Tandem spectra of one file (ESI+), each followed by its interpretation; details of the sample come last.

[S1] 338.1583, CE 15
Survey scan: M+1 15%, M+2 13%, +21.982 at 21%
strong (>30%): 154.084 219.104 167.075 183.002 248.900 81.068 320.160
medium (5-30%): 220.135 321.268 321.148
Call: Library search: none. No formula scored well. Retention 197 s.

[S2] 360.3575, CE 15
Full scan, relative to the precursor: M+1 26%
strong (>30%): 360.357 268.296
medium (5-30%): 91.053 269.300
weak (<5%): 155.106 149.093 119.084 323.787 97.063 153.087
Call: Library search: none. Formula candidates: C25H46N+ (score 0.22, explains 34%). Retention 208 s.

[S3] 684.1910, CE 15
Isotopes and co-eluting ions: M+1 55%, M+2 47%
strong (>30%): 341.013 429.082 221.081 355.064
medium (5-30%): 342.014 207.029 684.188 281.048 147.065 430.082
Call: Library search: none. Formula candidates: C33H34NO15+ (score 0.19, explains 96%). Retention 212 s.

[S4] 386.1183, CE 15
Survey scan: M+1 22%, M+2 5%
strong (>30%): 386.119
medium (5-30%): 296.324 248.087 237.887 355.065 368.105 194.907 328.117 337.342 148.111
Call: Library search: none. No formula scored well. Losses from the precursor: H2O to 368.105. Retention 168 s.

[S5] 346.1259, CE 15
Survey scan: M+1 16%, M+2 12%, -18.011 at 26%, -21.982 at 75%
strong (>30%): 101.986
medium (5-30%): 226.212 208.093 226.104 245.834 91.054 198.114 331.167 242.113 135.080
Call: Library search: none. No formula scored well. Retention 232 s.

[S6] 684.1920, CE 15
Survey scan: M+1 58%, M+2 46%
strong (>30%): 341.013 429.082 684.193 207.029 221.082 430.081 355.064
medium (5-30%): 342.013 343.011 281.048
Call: Likely siloxane background ion. This scan alone may not settle the call. Retention 234 s.

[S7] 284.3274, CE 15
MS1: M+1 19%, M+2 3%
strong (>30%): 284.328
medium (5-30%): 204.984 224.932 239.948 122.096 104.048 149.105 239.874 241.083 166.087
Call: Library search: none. No formula scored well. Retention 273 s.

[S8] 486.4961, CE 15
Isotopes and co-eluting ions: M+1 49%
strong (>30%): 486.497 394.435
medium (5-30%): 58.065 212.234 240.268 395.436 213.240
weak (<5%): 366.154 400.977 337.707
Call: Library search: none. No formula scored well. By mass alone: 58.065 C3H8N+. Retention 232 s.

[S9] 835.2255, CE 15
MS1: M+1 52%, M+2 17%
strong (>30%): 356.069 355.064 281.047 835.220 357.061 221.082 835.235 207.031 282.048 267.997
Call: Likely siloxane background ion. Retention 172 s.

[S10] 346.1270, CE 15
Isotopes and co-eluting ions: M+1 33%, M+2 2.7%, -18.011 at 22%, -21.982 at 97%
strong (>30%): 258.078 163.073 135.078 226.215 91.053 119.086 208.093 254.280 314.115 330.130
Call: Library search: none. No formula scored well. Retention 273 s.

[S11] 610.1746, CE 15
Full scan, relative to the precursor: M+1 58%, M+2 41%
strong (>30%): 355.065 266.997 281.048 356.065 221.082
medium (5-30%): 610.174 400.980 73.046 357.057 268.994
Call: Likely siloxane background ion. Retention 231 s.

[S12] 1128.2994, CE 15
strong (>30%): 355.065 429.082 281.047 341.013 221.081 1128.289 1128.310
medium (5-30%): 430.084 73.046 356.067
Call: Likely siloxane background ion. This scan alone may not settle the call. Retention 227 s.

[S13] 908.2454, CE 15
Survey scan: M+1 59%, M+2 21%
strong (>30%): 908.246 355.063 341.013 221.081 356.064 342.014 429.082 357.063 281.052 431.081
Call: Likely siloxane background ion. Retention 184 s.

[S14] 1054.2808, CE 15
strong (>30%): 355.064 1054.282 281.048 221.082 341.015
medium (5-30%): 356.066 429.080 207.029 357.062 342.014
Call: Likely siloxane background ion. This scan alone may not settle the call. Retention 278 s.

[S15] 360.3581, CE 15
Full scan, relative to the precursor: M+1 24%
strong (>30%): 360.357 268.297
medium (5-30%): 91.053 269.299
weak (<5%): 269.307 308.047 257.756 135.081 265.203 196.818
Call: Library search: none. Formula candidates: C25H46N+ (score 0.19, explains 46%). Retention 229 s.

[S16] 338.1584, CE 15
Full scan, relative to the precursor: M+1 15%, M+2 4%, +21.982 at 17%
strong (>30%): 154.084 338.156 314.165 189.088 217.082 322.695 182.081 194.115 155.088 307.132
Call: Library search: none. No formula scored well. Retention 250 s.

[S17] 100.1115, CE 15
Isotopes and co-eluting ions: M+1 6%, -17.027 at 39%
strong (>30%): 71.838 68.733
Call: Best ion formula, uncertain: C6H14N+. May be an in-source fragment. Some main peaks are unassigned, so the spectrum may be mixed. Retention 156 s.

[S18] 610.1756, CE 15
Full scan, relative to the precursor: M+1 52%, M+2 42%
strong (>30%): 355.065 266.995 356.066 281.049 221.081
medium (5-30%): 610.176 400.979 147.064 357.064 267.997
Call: Likely siloxane background ion. Retention 154 s.

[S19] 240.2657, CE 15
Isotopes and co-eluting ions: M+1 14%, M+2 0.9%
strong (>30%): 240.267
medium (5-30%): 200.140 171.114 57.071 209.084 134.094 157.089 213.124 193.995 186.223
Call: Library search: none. No formula scored well. Retention 153 s.

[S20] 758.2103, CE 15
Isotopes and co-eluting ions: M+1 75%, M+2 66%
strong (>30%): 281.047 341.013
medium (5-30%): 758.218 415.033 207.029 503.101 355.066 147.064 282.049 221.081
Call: Likely siloxane background ion. Retention 252 s.

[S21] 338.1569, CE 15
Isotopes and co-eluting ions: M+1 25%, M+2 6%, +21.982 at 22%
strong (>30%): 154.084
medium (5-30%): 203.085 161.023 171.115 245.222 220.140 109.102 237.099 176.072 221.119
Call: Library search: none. No formula scored well. By mass alone: 109.102 C8H13+. Retention 276 s.

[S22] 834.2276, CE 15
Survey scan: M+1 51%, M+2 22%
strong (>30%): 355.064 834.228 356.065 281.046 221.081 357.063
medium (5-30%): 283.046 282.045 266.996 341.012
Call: Likely siloxane background ion. Retention 173 s.

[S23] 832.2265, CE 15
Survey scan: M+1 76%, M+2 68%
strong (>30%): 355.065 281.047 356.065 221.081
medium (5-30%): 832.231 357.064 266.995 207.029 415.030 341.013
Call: Likely siloxane background ion. Retention 232 s.

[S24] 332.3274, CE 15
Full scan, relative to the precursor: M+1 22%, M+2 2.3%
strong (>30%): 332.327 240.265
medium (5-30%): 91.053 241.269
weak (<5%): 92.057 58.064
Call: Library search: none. Formula candidates: C23H42N+ (score 0.19, explains 76%). Retention 271 s.

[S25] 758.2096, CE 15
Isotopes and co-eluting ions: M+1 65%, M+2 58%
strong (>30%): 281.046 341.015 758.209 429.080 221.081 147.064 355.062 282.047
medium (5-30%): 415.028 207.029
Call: Likely siloxane background ion. This scan alone may not settle the call. Retention 208 s.

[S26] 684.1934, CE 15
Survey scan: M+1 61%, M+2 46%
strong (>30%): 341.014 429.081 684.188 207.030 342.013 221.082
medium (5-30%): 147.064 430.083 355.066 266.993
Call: Likely siloxane background ion. This scan alone may not settle the call. Retention 277 s.

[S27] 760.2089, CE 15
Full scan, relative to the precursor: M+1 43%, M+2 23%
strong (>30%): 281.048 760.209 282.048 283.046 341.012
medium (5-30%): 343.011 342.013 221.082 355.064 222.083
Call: Likely siloxane background ion. Retention 161 s.

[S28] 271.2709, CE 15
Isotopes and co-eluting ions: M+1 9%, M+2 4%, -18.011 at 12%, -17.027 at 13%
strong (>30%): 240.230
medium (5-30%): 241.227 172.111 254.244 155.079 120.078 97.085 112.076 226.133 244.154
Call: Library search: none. Formula candidates: C16H35N2O+ (score 0.35, explains 41%). Losses from the precursor: NH3 to 254.244, CH5N to 240.230. Retention 157 s.

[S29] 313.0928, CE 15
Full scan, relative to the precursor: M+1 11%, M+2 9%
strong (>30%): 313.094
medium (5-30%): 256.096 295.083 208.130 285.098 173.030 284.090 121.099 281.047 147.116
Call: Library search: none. Formula candidates: C14H18ClN2O4+ (score 0.18, explains 80%). Losses from the precursor: H2O to 295.083, CO to 285.098. Retention 278 s.

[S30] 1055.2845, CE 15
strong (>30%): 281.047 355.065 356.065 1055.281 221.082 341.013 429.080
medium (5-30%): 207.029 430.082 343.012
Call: Likely siloxane background ion. This scan alone may not settle the call. Retention 273 s.

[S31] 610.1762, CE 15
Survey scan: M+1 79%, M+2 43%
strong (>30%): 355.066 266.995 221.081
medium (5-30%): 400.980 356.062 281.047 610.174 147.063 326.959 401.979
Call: Likely siloxane background ion. This scan alone may not settle the call. Retention 210 s.

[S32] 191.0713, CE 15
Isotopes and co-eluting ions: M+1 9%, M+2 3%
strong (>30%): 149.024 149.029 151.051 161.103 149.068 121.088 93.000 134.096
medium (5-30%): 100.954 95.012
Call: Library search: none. No formula scored well. Losses from the precursor: C3H6 to 149.024. Retention 239 s.

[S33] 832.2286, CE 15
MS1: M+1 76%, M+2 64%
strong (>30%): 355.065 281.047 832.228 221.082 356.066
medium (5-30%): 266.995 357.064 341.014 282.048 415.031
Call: Likely siloxane background ion. Retention 182 s.

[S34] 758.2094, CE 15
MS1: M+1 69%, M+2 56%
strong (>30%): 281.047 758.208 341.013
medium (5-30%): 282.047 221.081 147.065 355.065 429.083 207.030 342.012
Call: Likely siloxane background ion. Retention 165 s.

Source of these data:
MS platform: Waters SYNAPT G2-S
